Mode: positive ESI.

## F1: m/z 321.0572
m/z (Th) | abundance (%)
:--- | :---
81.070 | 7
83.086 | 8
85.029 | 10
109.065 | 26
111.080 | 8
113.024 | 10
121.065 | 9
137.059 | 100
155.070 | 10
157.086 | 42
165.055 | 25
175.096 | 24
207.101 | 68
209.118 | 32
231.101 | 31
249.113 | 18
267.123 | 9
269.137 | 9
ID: Ion formula probably C13H14NaO8+. Another ion of the same compound would help confirm this. Retention time: 459 s.

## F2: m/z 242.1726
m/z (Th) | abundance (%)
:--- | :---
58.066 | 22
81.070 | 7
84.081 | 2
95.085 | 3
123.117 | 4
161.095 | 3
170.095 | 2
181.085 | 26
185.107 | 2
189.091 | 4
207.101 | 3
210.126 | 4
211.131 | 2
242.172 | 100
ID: Low-mass fragments fit 58.066 C3H8N+. Retention time: 453 s.

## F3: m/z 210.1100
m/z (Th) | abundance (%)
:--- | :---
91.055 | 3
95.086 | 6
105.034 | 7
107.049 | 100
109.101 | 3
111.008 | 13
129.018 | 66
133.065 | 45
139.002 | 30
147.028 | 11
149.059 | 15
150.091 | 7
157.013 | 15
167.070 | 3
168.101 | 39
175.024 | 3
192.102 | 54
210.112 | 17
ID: Low-mass fragments fit 95.086 C7H11+. Retention time: 226 s.

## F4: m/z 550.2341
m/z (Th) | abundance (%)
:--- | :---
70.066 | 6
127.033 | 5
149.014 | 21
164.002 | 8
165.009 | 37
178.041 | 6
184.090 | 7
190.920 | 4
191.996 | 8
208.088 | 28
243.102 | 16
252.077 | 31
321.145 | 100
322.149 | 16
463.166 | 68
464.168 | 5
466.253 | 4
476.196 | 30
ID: Ion formula probably C28H37N3NaO5S+. Retention time: 480 s.
Fragment ions: 476.196 C25H31N3NaO3S+ (C3H6O2 lost) | 466.253 C27H36N3O2S+ (CHNaO3 lost) | 463.166 C24H28N2NaO4S+ (C4H9NO lost) | 191.996 C5H6NO5S+ | 184.090 C8H14N3S+ | 165.009 C5H6N2NaOS+ | 164.002 C4H6NO4S+ | 149.014 C5H6N2NaS+ | 127.033 C5H7N2S+ | 70.066 C4H8N+
Chance of each structure for C28H37N3O5S [M+Na]+: 44% CC(C)CC(NC(=O)N1CCOCC1)C(=O)NC(C=CS(=O)(=O)c1ccccc1)CCc1ccccc1 | 56% something else

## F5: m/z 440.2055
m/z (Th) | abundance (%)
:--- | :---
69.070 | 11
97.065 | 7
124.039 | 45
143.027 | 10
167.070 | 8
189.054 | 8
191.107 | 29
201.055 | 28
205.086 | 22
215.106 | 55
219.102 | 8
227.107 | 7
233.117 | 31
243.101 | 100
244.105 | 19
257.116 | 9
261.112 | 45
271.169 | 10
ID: Ion formula probably C25H30NO6+. Retention time: 482 s.
Fragment ions: 271.169 C18H23O2+ | 261.112 C15H17O4+ | 257.116 C16H17O3+ | 243.101 C15H15O3+ | 233.117 C14H17O3+ | 227.107 C15H15O2+ | 219.102 C13H15O3+ | 215.106 C14H15O2+ | 205.086 C12H13O3+ | 201.055 C12H9O3+ | 191.107 C12H15O2+ | 189.054 C11H9O3+ | 167.070 C9H11O3+ | 124.039 C6H6NO2+ | 97.065 C6H9O+ | 69.070 C5H9+

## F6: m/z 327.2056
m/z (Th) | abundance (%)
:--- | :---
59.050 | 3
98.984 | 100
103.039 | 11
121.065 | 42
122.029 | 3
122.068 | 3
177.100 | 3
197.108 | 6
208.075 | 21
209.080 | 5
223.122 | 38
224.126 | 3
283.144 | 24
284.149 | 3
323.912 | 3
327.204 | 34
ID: Low-mass fragments fit 121.065 C8H9O+, 103.039 C4H7O3+. Retention time: 259 s.

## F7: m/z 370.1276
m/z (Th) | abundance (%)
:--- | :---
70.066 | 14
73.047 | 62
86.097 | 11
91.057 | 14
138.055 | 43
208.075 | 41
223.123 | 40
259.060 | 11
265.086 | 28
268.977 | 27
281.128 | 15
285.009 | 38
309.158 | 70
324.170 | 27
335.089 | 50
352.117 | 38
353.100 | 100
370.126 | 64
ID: Mass differences fit H2O to 352.117, C6H10O5 to 208.075. Low-mass fragments fit 86.097 C5H12N+, 70.066 C4H8N+. Retention time: 448 s.

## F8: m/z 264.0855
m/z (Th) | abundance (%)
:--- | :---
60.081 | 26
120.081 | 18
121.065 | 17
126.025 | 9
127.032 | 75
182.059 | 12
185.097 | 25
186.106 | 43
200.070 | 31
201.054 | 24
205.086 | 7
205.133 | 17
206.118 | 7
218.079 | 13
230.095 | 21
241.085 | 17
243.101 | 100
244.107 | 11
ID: Composition C13H14NO5+; not identified further. Another ion of the same compound would help confirm this. Some main peaks are unassigned, so the spectrum may be mixed. Retention time: 470 s.

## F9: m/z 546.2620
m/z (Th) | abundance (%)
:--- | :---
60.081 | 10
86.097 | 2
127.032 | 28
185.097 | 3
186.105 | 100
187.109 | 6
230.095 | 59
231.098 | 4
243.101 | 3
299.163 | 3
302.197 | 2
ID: Formula candidates: C28H40N3O6S+, score 0.16. Low-mass fragments fit 60.081 C3H10N+. Retention time: 462 s.

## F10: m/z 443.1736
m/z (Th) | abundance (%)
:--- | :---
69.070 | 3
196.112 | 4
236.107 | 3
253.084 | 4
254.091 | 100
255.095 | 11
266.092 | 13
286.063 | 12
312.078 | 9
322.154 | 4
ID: Ion C22H27N4O4S+, likely [M+H]+ of C22H26N4O4S; structure open. Retention time: 472 s.
Fragment ions: 286.063 C14H12N3O2S+ | 266.092 C15H12N3O2+ | 254.091 C14H12N3O2+
Chance of each structure for C22H26N4O4S [M+H]+: 11% C=CC(C)(C)c1[nH]c2ccccc2c1C(SCC(N)C(=O)O)C1NC(=O)C(=C)NC1=O (in silico) | 89% something else

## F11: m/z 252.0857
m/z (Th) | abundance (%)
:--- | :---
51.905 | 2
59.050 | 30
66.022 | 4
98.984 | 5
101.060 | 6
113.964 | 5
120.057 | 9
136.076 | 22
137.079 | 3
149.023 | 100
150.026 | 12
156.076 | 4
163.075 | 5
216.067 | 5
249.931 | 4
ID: Ion C12H14NO5+, likely [M+H]+ of C12H13NO5; structure open. Retention time: 409 s.
Fragment ions: 163.075 C10H11O2+ (C2H3NO3 lost) | 149.023 C8H5O3+ | 136.076 C8H10NO+ | 101.060 C5H9O2+ | 59.050 C3H7O+

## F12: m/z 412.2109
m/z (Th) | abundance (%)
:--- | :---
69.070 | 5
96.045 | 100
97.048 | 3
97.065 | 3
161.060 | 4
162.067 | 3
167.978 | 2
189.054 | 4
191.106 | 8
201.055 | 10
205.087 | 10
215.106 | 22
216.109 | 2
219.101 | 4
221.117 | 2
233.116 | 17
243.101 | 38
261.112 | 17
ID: Ion formula probably C24H30NO5+. Retention time: 475 s.
Fragment ions: 261.112 C15H17O4+ | 243.101 C15H15O3+ | 219.101 C13H15O3+ | 215.106 C14H15O2+ | 205.087 C12H13O3+ | 201.055 C12H9O3+ | 191.106 C12H15O2+ | 189.054 C11H9O3+ | 96.045 C5H6NO+ | 69.070 C5H9+

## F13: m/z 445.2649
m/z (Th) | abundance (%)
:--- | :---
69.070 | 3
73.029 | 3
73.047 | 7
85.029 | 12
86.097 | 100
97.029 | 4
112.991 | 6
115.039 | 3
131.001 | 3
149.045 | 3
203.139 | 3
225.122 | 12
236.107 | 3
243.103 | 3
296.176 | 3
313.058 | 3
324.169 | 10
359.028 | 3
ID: Low-mass fragments fit 86.097 C5H12N+, 85.029 C4H5O2+. Often a marker: 86.097 (leucine or isoleucine immonium); isomers are possible. Retention time: 469 s.

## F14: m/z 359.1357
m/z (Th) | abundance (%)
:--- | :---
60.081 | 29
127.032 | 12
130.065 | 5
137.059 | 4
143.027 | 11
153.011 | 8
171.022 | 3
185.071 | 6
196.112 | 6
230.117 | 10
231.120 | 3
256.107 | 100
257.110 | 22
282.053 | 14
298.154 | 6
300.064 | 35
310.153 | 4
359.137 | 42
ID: Mass differences fit C3H9N to 300.064. Low-mass fragments fit 60.081 C3H10N+. Retention time: 472 s.

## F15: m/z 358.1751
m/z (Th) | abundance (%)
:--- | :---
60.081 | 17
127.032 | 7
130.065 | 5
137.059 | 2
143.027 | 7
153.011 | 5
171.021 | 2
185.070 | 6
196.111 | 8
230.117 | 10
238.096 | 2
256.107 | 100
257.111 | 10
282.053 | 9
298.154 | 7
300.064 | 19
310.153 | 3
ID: Ion C19H24N3O4+, likely [M+H]+ of C19H23N3O4; structure open. Retention time: 473 s.
Fragment ions: 298.154 C17H20N3O2+ (C2H4O2 lost) | 256.107 C14H14N3O2+ | 230.117 C14H16NO2+ | 196.111 C14H14N+ | 185.070 C11H9N2O+ | 130.065 C9H8N+ | 60.081 C3H10N+

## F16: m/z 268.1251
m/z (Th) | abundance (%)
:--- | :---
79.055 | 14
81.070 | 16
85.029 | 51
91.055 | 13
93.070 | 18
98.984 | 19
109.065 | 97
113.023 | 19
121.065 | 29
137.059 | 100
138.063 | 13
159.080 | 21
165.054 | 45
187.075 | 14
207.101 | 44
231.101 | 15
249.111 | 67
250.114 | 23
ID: Ion formula probably C14H19O5+. The selected precursor is its M+1 isotope peak. Retention time: 455 s.

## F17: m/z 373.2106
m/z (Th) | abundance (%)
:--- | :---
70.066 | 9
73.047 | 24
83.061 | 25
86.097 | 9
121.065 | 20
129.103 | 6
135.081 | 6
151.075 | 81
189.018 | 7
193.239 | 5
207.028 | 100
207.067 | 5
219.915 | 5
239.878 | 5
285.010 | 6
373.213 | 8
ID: Ion formula probably C21H29N2O4+. Another ion of the same compound would help confirm this. Retention time: 457 s.
Fragment ions: 373.213 C21H29N2O4+ (precursor) | 151.075 C9H11O2+ | 135.081 C9H11O+ | 129.103 C6H13N2O+ | 121.065 C8H9O+ | 86.097 C5H12N+ | 83.061 C4H7N2+ | 70.066 C4H8N+

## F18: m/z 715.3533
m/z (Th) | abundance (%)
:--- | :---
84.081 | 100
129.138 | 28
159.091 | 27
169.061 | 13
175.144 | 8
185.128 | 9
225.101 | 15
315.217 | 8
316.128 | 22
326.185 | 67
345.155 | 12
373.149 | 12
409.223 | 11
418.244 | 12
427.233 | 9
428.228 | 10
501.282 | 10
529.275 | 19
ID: Ion formula probably C37H47N8O7+. Retention time: 452 s.
Fragment ions: 529.275 C26H37N6O6+ | 428.228 C22H30N5O4+ | 418.244 C21H32N5O4+ | 345.155 C17H21N4O4+ | 225.101 C14H13N2O+ | 185.128 C9H17N2O2+ | 175.144 C8H19N2O2+ | 169.061 C7H9N2O3+ | 159.091 C10H11N2+ | 129.138 C7H17N2+ | 84.081 C5H10N+

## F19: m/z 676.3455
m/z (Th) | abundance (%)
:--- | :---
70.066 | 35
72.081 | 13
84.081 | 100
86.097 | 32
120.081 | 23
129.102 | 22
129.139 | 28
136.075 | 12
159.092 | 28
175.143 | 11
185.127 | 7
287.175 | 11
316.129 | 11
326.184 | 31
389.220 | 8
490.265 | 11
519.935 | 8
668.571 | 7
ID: Ion formula probably C35H46N7O7+. Retention time: 451 s.
Fragment ions: 490.265 C24H36N5O6+ | 287.175 C17H23N2O2+ | 175.143 C8H19N2O2+ | 159.092 C10H11N2+ | 136.075 C6H8N4+• | 129.139 C7H17N2+ | 129.102 C6H13N2O+ | 120.081 C8H10N+ | 86.097 C5H12N+ | 84.081 C5H10N+ | 72.081 C4H10N+ | 70.066 C4H8N+

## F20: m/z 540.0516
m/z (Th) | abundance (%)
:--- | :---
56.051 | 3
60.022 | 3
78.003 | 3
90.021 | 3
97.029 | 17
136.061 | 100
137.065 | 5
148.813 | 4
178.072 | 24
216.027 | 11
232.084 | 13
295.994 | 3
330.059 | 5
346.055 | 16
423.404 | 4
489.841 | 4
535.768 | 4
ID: Ion formula probably C15H20N5O13P2+. Retention time: 194 s.
Fragment ions: 97.029 C5H5O2+

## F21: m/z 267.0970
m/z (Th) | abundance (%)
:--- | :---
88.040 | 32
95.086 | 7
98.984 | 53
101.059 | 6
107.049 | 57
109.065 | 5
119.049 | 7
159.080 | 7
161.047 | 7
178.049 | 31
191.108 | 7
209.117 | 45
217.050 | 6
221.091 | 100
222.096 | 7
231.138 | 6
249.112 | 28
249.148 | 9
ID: Ion C12H15N2O5+, likely [M+H]+ of C12H14N2O5; structure open. Retention time: 476 s.
Fragment ions: 221.091 C11H13N2O3+ (CH2O2 lost) | 159.080 C11H11O+ | 119.049 C8H7O+ | 109.065 C7H9O+ | 107.049 C7H7O+ | 101.059 C5H9O2+ | 95.086 C7H11+ | 88.040 C3H6NO2+

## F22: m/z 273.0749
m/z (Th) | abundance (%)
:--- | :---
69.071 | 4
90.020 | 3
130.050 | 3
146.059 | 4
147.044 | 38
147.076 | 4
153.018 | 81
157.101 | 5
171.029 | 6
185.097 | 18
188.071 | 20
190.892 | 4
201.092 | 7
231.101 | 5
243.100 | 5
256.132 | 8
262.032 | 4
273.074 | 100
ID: Ion C15H13O5+, likely [M+H]+ of C15H12O5; structure open. Retention time: 477 s.
Fragment ions: 273.074 C15H13O5+ (precursor) | 201.092 C13H13O2+ (C2O3 lost) | 185.097 C13H13O+ (C2O4 lost) | 171.029 C7H7O5+ | 157.101 C12H13+ | 153.018 C7H5O4+ | 147.044 C9H7O2+
Chance of each structure for C15H12O5 [M+H]+: 20% Naringenin chalcone, O=C(C=Cc1ccc(O)cc1)c1c(O)cc(O)cc1O | 5% naringenin, O=C1CC(c2ccc(O)cc2)Oc2cc(O)cc(O)c21 | 75% something else

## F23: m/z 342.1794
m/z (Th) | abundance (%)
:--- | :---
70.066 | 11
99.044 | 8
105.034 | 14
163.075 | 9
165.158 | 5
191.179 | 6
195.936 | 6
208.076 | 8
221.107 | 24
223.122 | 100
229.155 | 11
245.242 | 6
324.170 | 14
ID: Ion C19H24N3O3+, likely [M+H]+ of C19H23N3O3; structure open. Retention time: 404 s.
Fragment ions: 324.170 C19H22N3O2+ (H2O lost) | 223.122 C15H15N2+ | 221.107 C15H13N2+ | 208.076 C14H10NO+ | 163.075 C10H11O2+ | 105.034 C7H5O+ | 99.044 C5H7O2+ | 70.066 C4H8N+

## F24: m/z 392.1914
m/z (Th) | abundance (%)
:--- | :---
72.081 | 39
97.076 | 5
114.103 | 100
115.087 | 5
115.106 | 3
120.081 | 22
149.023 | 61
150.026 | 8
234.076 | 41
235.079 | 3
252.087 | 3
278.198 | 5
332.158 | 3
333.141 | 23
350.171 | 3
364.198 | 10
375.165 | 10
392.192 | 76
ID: Likely Estatin A, N=C(N)NCCCCNC(=O)C(Cc1ccccc1)NC(=O)C1OC1C(=O)O (C18H25N5O5, [M+H]+). Retention time: 391 s.
Fragment ions: 392.192 C18H26N5O5+ (precursor) | 375.165 C18H23N4O5+ (NH3 lost) | 364.198 C17H26N5O4+ (CO lost) | 278.198 C14H24N5O+ from *NC(Cc1ccccc1)C(=O)NCCCCNC(=N)N | 234.076 C12H12NO4+ from *C(Cc1ccccc1)NC(=O)C1OC1C(=O)O | 149.023 C8H5O3+ | 120.081 C8H10N+ phenylalanine immonium | 115.087 C5H11N2O+ | 114.103 C5H12N3+ from *CCCCNC(=N)N | 97.076 C5H9N2+ | 72.081 C4H10N+
Chance of each structure for C18H25N5O5 [M+H]+: 74% Estatin A, N=C(N)NCCCCNC(=O)C(Cc1ccccc1)NC(=O)C1OC1C(=O)O | 5% NCCCCN=C(N)NC(=O)C(Cc1ccccc1)NC(=O)C1OC1C(=O)O | 21% something else

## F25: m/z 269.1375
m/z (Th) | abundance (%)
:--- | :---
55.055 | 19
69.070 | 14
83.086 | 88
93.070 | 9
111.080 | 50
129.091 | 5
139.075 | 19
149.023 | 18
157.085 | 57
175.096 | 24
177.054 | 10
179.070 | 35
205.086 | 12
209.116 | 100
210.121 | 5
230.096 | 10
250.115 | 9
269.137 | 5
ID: Ion C14H21O5+, likely [M+H]+ of C14H20O5; structure open. Retention time: 466 s.
Fragment ions: 269.137 C14H21O5+ (precursor) | 209.116 C12H17O3+ (C2H4O2 lost) | 205.086 C12H13O3+ (C2H8O2 lost) | 179.070 C10H11O3+ (C4H10O2 lost) | 175.096 C8H15O4+ (C6H6O lost) | 157.085 C8H13O3+ | 139.075 C8H11O2+ | 129.091 C7H13O2+ | 111.080 C7H11O+ | 93.070 C7H9+ | 83.086 C6H11+ | 69.070 C5H9+ | 55.055 C4H7+

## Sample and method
The study covers: Bacteria, Fungi
Acquired on: Q Exactive Plus
Study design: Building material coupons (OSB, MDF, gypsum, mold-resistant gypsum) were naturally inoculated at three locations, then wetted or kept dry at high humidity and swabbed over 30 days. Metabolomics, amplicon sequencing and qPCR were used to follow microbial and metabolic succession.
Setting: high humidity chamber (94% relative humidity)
Material: building material coupon swab
Study: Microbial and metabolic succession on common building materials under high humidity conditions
